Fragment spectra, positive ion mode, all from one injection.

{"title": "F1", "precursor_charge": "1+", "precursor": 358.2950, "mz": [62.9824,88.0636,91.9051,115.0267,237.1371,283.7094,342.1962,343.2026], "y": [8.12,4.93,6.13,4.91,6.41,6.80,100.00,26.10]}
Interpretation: Tentative composition C20H40NO4+. Another ion of the same compound would help confirm this. Retention 11.0 min.

{"title": "F2", "precursor_charge": "1+", "precursor": 225.0990, "mz": [55.0551,57.0706,67.0550,69.0705,71.0499,79.0549,81.0706,83.0860,85.0653,91.0548,93.0702,95.0497,95.0607,95.0860,96.0558,97.1014,105.0338,107.0857,109.0650,109.1016,113.0825,114.9562,116.9720,119.0861,121.1018,133.1014,137.0823,141.0770,143.9588,147.1171,155.0925,161.9698,165.0773,179.0928,183.0876,197.1034], "y": [32.08,26.27,40.70,29.52,11.00,13.27,51.32,27.59,8.33,10.53,11.31,10.36,31.52,61.04,9.33,10.31,9.23,9.75,7.77,13.61,71.34,11.84,13.35,8.33,7.80,9.90,100.00,24.78,10.39,8.84,35.18,21.42,54.79,73.83,60.16,33.40], "ann": ["C4H7+","C4H9+","C5H7+","C5H9+","C4H7O+","C6H7+","C6H9+","C6H11+","C5H9O+","C7H7+","C7H9+","C6H7O+","C5H7N2+","C7H11+","C4H6N3+","C7H13+","C7H5O+","","C7H9O+","","C4H9N4+","","","","","","C6H9N4+ loss of C3H4O3","C5H9N4O+ loss of C4H4O2","","","C6H11N4O+ loss of C3H2O2","","C7H9N4O+ loss of C2H4O2","C8H11N4O+ loss of CH2O2","C7H11N4O2+ loss of C2H2O","C8H13N4O2+ loss of CO"]}
Interpretation: C9H13N4O3+; most likely C9H12N4O3 as [M+H]+. No structure assigned. A better scan would help confirm this. Confidence 0.79. Retention 11.2 min.

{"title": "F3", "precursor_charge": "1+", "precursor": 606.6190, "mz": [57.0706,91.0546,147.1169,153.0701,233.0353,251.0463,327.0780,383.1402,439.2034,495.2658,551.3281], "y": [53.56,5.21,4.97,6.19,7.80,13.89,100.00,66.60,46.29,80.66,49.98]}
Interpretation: By mass alone: 91.0546 C7H7+, 57.0706 C4H9+. Retention 11.2 min.

{"title": "F4", "precursor_charge": "1+", "precursor": 372.3100, "mz": [57.0706,73.0290,83.0861,133.0859,197.8602,258.8174,283.2629,312.7073,344.1743,356.2109,357.2124], "y": [8.36,19.06,4.51,8.17,4.89,4.11,100.00,4.07,27.64,50.74,4.87], "ann": ["C4H9+","C3H5O2+","C6H11+","","","","C18H35O2+ loss of C3H7NO2","","","",""]}
Interpretation: Tentative composition C21H42NO4+. This spectrum alone may not be enough to confirm it. Confidence 0.68. Retention 11.4 min.

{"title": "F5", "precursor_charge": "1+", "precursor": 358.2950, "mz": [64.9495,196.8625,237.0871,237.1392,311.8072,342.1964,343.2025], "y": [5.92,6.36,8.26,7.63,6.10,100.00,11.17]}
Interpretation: Tentative composition C20H40NO4+. Another ion of the same compound would help confirm this. Retention 11.5 min.

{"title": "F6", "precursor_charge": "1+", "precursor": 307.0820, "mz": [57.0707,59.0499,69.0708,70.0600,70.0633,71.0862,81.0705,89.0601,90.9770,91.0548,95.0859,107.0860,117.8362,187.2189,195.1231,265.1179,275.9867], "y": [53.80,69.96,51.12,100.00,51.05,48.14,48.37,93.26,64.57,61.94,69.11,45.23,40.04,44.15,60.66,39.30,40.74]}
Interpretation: Tentative composition C16H11N4O3+. This spectrum alone may not be enough to confirm it. Retention 11.6 min.

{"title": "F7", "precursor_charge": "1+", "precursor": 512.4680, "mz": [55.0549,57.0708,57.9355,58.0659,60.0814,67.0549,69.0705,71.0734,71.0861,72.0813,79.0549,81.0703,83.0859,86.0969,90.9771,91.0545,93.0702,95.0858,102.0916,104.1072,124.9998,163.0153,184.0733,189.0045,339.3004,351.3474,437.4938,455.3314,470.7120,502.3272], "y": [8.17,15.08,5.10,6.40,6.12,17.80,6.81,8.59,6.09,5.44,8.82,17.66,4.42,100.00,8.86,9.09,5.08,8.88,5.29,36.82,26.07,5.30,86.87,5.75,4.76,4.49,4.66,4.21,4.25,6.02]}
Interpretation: By mass alone: 104.1072 C5H14NO+, 95.0858 C7H11+, 93.0702 C7H9+, 91.0545 C7H7+, 86.0969 C5H12N+, 81.0703 C6H9+, 79.0549 C6H7+, 72.0813 C4H10N+, 71.0861 C5H11+, 69.0705 C5H9+, 67.0549 C5H7+, 60.0814 C3H10N+, 58.0659 C3H8N+, 57.0708 C4H9+, 55.0549 C4H7+. Often a marker: 104.1072 (choline); isomers are possible. Retention 12.1 min.

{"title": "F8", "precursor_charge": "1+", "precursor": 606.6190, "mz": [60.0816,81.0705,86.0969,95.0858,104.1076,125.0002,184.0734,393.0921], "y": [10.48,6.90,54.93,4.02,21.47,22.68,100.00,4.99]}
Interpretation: By mass alone: 104.1076 C5H14NO+, 86.0969 C5H12N+, 81.0705 C6H9+, 60.0816 C3H10N+. Often a marker: 104.1076 (choline); isomers are possible. Retention 12.1 min.

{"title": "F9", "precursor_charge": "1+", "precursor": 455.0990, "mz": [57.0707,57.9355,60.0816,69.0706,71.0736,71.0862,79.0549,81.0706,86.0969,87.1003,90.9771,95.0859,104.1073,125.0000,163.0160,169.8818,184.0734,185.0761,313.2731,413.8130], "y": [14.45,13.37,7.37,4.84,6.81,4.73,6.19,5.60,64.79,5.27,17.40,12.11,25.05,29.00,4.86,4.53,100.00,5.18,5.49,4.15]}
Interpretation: Likely inorganic or metal-containing ion. A better scan would help confirm this. Confidence 0.78. Retention 12.1 min.

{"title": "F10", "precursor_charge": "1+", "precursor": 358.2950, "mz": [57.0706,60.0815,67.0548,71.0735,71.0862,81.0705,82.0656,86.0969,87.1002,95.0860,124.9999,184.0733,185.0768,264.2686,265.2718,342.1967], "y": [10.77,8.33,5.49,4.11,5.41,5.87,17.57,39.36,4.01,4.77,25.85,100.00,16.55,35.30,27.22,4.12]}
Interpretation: By mass alone: 86.0969 C5H12N+, 82.0656 C5H8N+, 81.0705 C6H9+, 71.0862 C5H11+, 67.0548 C5H7+, 60.0815 C3H10N+, 57.0706 C4H9+. Retention 12.1 min.

{"title": "F11", "precursor_charge": "1+", "precursor": 372.3100, "mz": [56.9656,57.0707,57.9356,67.0550,69.0705,70.0659,71.0863,81.0705,85.1018,86.0970,88.0761,95.0860,104.1074,125.0000,184.0737,283.2632,356.2129], "y": [5.31,21.13,8.82,8.80,4.79,5.46,12.01,9.70,4.95,27.47,32.10,5.25,5.11,5.35,26.59,100.00,14.04], "ann": ["","C4H9+","","C5H7+","C5H9+","C4H8N+","C5H11+","C6H9+","C6H13+","C5H12N+","C4H10NO+","C7H11+","C5H14NO+","","","C18H35O2+ loss of C3H7NO2",""]}
Interpretation: Tentative composition C21H42NO4+. A better scan would help confirm this. Confidence 0.80. Retention 12.1 min.

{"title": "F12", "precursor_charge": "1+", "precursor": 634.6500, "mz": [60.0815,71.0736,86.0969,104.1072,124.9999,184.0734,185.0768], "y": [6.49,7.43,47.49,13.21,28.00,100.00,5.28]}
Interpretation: Likely inorganic or metal-containing ion. A better scan would help confirm this. Confidence 0.78. Retention 12.1 min.

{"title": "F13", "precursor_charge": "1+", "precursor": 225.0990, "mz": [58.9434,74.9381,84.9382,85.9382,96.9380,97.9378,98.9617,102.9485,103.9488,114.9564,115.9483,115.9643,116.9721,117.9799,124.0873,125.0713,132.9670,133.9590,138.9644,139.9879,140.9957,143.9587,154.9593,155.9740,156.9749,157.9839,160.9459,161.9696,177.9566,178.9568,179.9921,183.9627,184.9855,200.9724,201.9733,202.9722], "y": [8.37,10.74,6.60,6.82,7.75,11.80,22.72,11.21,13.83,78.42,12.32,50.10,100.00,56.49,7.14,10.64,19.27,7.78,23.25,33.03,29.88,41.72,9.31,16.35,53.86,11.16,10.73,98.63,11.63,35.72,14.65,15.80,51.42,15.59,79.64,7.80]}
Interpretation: Likely inorganic or metal-containing ion. Confidence 0.80. Retention 12.1 min.

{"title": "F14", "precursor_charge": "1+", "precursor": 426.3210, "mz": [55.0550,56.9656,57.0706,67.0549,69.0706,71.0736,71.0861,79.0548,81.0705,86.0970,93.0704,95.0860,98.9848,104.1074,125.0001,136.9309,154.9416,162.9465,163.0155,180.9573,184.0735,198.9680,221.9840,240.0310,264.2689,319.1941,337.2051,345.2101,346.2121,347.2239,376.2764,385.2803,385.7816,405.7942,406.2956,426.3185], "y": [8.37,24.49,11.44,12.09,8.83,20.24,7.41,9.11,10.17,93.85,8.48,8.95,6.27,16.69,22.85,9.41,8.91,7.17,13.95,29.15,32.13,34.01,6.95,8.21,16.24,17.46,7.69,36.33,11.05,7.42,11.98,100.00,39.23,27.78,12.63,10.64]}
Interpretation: Mass differences fit C6H10O5 to 264.2689. By mass alone: 104.1074 C5H14NO+, 95.0860 C7H11+, 93.0704 C7H9+, 86.0970 C5H12N+, 81.0705 C6H9+, 79.0548 C6H7+, 71.0861 C5H11+, 69.0706 C5H9+, 67.0549 C5H7+, 57.0706 C4H9+, 55.0550 C4H7+. Often a marker: 104.1074 (choline); isomers are possible. Retention 12.2 min.

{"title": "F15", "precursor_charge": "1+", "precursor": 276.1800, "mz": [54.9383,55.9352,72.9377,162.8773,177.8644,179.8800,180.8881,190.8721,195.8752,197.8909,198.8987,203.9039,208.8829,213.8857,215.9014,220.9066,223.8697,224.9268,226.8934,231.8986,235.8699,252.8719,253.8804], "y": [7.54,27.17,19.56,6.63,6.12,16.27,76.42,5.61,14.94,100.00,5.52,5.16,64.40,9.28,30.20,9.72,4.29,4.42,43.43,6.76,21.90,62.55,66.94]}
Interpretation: Likely inorganic or metal-containing ion. Confidence 0.80. Retention 12.5 min.

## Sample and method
Sample origin: Papio
Mass spectrometer: Q Exactive
Preparation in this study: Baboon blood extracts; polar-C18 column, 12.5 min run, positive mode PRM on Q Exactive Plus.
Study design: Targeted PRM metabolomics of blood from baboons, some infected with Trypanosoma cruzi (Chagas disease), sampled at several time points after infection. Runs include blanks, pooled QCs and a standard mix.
Material: blood
Method: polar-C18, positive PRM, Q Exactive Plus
Project: Massive UTEP BB Pos PRM 04192019
